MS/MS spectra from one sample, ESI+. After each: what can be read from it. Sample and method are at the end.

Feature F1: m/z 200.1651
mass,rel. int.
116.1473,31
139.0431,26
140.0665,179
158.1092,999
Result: Composition C11H22NO2+; not identified further. A better scan would help confirm this. Much of the strong signal is not assigned to this ion. RT = 28.1 min

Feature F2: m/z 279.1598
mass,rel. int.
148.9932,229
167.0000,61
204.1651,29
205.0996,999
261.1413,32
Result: Composition C16H23O4+; not identified further. A better scan would help confirm this. RT = 28.0 min

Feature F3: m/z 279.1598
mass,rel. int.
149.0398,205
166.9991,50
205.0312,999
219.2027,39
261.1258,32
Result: Tentative composition C16H23O4+. A better scan would help confirm this. Much of the strong signal is not assigned to this ion. RT = 28.5 min

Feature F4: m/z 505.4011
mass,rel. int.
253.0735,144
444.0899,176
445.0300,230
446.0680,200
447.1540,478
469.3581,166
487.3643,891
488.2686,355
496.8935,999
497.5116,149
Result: Tentative composition C30H53N2O4+. A better scan would help confirm this. RT = 28.2 min

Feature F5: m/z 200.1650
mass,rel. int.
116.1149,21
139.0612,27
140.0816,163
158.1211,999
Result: Composition C11H22NO2+; not identified further. A better scan would help confirm this. Much of the strong signal is not assigned to this ion. RT = 28.5 min

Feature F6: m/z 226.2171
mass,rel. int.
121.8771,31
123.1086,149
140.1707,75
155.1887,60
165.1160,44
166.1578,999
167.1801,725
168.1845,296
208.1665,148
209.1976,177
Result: Tentative composition C14H28NO+. A better scan would help confirm this. RT = 28.2 min.
Annotated peaks: m/z 167.1801 C12H23+ (loss of C2H5NO); m/z 166.1578 C11H20N+ (loss of C3H8O)

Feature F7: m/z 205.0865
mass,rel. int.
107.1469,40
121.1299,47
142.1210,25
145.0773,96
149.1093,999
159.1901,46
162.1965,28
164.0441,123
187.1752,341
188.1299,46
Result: Composition C12H13O3+; not identified further. A better scan would help confirm this. RT = 28.3 min

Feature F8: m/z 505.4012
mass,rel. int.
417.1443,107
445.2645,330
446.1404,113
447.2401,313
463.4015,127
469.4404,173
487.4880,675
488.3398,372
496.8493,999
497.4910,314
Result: Tentative composition C30H53N2O4+. A better scan would help confirm this. RT = 28.6 min

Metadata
Mass spectrometer: LTQ Velos ETD
Sample: method: lipidomics LC-MS/MS positive mode; run type: blank
Title: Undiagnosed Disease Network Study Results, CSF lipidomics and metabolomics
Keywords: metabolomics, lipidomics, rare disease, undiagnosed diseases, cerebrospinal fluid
